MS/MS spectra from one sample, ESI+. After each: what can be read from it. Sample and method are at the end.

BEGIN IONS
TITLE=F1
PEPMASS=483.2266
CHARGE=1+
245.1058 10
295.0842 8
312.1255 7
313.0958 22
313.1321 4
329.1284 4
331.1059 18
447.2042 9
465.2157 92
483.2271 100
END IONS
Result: Neutral losses: H2O to 465.2157. Formula candidates: C22H35N4O6S+ (score 0.18, explains 100%). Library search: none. RT 3.9 min.

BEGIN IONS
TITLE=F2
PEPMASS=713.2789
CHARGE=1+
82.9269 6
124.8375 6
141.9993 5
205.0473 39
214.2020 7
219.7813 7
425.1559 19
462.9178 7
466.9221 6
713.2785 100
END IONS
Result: Best ion formula, uncertain: C35H46NaO14+. RT 5.1 min.
Possible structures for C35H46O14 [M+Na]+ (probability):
  Zaragozic acid A, C=C(CCC12OC(C(=O)O)C(O)(C(=O)O)C(C(=O)O)(O1)C(OC(=O)C=CC(C)CC(C)CC)C2O)C(OC(C)=O)C(C)Cc1ccccc1, p=11%
  something else, p=89%
Peaks:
  205.0473 C9H10NaO4+
  425.1559 C22H26NaO7+
  713.2785 C35H46NaO14+ precursor

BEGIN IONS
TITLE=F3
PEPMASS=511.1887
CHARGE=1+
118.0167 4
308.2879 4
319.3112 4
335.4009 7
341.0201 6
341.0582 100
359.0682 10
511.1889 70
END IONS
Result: Formula candidates: C28H32O7P+ (score 0.44, explains 65%). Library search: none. RT 3.7 min.

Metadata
Species: Theobroma cacao
Instrument: Orbitrap Fusion
Run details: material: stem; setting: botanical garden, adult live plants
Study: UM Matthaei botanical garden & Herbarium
